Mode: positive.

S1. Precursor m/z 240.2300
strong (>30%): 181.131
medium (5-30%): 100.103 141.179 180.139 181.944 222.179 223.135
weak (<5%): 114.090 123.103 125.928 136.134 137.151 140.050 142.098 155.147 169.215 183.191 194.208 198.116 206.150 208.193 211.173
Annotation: Tentative composition C15H30NO+. This scan alone may not settle the call. Much of the strong signal is not assigned to this ion. Eluted at 5102 s.

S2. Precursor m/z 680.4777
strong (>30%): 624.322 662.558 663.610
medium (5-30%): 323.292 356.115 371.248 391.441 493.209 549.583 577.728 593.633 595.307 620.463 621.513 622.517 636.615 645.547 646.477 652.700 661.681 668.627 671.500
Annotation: Tentative composition C42H67NO4P+. Another ion of the same compound would help confirm this. Eluted at 5067 s.

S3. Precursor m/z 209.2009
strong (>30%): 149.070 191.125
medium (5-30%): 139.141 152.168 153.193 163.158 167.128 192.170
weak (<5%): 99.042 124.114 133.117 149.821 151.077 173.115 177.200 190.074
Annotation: The ion is C13H25N2+. This scan alone may not settle the call. Much of the strong signal is not assigned to this ion. Eluted at 5038 s.

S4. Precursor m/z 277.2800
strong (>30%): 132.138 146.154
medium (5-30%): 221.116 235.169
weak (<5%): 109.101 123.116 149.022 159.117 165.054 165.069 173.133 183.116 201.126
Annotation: Unknown. Eluted at 5078 s.

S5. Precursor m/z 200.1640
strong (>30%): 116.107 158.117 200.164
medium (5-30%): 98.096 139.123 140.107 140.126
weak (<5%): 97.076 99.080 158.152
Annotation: Ion C11H22NO2+, likely [M+H]+ of C11H21NO2; structure open. Eluted at 5054 s.
Assigned peaks: 200.164 C11H22NO2+ (precursor); 158.117 C8H16NO2+; 140.107 C8H14NO+; 116.107 C6H14NO+; 98.096 C6H12N+

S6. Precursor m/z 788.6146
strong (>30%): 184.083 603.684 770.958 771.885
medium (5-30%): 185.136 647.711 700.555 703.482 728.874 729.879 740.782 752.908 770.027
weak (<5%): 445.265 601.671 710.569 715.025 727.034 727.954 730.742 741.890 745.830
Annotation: Tentative composition C44H87NO8P+. Eluted at 5043 s.

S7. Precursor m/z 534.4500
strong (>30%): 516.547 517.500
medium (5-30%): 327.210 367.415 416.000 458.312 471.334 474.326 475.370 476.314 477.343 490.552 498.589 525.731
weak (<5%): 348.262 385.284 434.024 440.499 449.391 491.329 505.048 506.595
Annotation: Tentative composition C33H60NO4+. This scan alone may not settle the call. Eluted at 5063 s.

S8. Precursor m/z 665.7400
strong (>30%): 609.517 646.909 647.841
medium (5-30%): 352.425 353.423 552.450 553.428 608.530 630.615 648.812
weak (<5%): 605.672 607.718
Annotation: Likely inorganic or metal-containing ion. Eluted at 5036 s.

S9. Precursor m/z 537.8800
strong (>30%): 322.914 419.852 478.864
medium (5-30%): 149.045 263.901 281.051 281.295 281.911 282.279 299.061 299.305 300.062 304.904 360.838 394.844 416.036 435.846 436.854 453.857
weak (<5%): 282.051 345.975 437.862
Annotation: Likely inorganic or metal-containing ion. Eluted at 5033 s.

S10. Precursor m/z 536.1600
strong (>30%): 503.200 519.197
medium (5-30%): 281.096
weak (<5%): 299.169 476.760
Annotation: Likely siloxane background ion. This scan alone may not settle the call. Eluted at 5101 s.

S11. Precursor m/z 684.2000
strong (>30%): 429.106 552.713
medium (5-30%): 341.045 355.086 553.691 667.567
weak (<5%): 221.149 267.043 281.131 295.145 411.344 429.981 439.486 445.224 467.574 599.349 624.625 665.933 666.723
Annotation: Likely siloxane background ion. This scan alone may not settle the call. Eluted at 5053 s.

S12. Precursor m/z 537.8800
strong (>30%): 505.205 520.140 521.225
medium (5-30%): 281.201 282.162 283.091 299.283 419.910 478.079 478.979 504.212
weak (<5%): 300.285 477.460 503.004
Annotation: Likely inorganic or metal-containing ion. This scan alone may not settle the call. Eluted at 5098 s.

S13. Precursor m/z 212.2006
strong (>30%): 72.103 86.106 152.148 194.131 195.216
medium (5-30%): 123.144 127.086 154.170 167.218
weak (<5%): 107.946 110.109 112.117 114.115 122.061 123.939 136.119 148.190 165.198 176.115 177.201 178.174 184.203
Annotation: Tentative composition C13H26NO+. This scan alone may not settle the call. Much of the strong signal is not assigned to this ion. Eluted at 5047 s.

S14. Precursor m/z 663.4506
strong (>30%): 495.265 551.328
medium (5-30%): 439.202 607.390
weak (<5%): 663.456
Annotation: [M+H]+ of C42H63O4P; probably Tris(2,4-di-tert-butylphenyl)phosphate, CC(C)(C)c1ccc(OP(=O)(Oc2ccc(C(C)(C)C)cc2C(C)(C)C)Oc2ccc(C(C)(C)C)cc2C(C)(C)C)c(C(C)(C)C)c1 or a near isomer. Likely class: Organic phosphoric acids and derivatives. Eluted at 5093 s.
Ranked candidates for C42H63O4P [M+H]+: 0.49 Tris(2,4-di-tert-butylphenyl)phosphate, CC(C)(C)c1ccc(OP(=O)(Oc2ccc(C(C)(C)C)cc2C(C)(C)C)Oc2ccc(C(C)(C)C)cc2C(C)(C)C)c(C(C)(C)C)c1; 0.04 tris(3,5-ditert-butylphenyl) phosphate, CC(C)(C)c1cc(OP(=O)(Oc2cc(C(C)(C)C)cc(C(C)(C)C)c2)Oc2cc(C(C)(C)C)cc(C(C)(C)C)c2)cc(C(C)(C)C)c1; 0.47 not listed
Assigned peaks: 663.456 C42H64O4P+ (precursor); 607.390 C38H56O4P+; 551.328 C34H48O4P+; 495.265 C30H40O4P+; 439.202 C26H32O4P+

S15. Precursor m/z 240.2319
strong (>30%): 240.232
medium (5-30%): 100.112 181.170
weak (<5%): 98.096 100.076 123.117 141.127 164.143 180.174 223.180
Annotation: Tentative composition C15H30NO+. Eluted at 5039 s.
Assigned peaks: 240.232 C15H30NO+ (precursor); 141.127 C9H17O+; 123.117 C9H15+; 100.112 C6H14N+; 100.076 C5H10NO+

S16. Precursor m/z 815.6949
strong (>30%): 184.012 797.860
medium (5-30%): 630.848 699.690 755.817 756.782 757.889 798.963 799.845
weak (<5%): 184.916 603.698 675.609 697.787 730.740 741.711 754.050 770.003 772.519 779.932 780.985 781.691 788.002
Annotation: Tentative composition C47H96N2O6P+. This scan alone may not settle the call. Eluted at 5066 s.

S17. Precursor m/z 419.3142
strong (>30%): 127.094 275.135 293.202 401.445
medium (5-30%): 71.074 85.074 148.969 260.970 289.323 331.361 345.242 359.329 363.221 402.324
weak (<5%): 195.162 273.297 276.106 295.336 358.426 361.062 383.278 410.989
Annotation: Tentative composition C26H43O4+. This scan alone may not settle the call. Much of the strong signal is not assigned to this ion. Eluted at 5082 s.

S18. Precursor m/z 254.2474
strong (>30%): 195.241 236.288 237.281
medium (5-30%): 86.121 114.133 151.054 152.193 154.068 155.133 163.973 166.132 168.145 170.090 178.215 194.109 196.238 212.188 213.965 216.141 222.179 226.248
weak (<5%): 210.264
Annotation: Tentative composition C16H32NO+. This scan alone may not settle the call. Much of the strong signal is not assigned to this ion. Eluted at 5044 s.

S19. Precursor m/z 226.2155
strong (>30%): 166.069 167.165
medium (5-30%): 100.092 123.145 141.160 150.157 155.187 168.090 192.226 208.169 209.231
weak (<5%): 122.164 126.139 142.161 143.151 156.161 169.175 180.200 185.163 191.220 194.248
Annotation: Tentative composition C14H28NO+. This scan alone may not settle the call. Much of the strong signal is not assigned to this ion. Eluted at 5088 s.

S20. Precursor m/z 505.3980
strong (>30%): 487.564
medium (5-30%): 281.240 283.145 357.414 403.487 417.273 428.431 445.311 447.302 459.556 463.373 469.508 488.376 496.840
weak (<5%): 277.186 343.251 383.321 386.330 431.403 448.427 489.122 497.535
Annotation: Tentative composition C30H53N2O4+. This scan alone may not settle the call. Much of the strong signal is not assigned to this ion. Eluted at 5070 s.

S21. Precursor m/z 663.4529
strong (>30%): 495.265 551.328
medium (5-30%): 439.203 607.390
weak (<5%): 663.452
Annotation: [M+H]+ of C42H63O4P; probably Tris(2,4-di-tert-butylphenyl)phosphate, CC(C)(C)c1ccc(OP(=O)(Oc2ccc(C(C)(C)C)cc2C(C)(C)C)Oc2ccc(C(C)(C)C)cc2C(C)(C)C)c(C(C)(C)C)c1 or a near isomer. Likely class: Organic phosphoric acids and derivatives. Eluted at 5029 s.
Ranked candidates for C42H63O4P [M+H]+: 0.49 Tris(2,4-di-tert-butylphenyl)phosphate, CC(C)(C)c1ccc(OP(=O)(Oc2ccc(C(C)(C)C)cc2C(C)(C)C)Oc2ccc(C(C)(C)C)cc2C(C)(C)C)c(C(C)(C)C)c1; 0.04 tris(3,5-ditert-butylphenyl) phosphate, CC(C)(C)c1cc(OP(=O)(Oc2cc(C(C)(C)C)cc(C(C)(C)C)c2)Oc2cc(C(C)(C)C)cc(C(C)(C)C)c2)cc(C(C)(C)C)c1; 0.47 not listed
Assigned peaks: 663.452 C42H64O4P+ (precursor); 607.390 C38H56O4P+; 551.328 C34H48O4P+; 495.265 C30H40O4P+; 439.203 C26H32O4P+

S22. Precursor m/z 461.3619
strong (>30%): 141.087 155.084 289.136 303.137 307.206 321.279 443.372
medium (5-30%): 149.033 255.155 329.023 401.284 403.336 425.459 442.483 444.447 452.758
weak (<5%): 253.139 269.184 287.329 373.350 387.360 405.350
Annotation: Tentative composition C29H49O4+. Another ion of the same compound would help confirm this. Much of the strong signal is not assigned to this ion. Eluted at 5049 s.

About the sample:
Species: Homo sapiens
Mass spectrometer: LTQ Orbitrap Velos
Treatment: icMERS-CoV infection
Material: primary lung fibroblasts
Time: 12 h
Method: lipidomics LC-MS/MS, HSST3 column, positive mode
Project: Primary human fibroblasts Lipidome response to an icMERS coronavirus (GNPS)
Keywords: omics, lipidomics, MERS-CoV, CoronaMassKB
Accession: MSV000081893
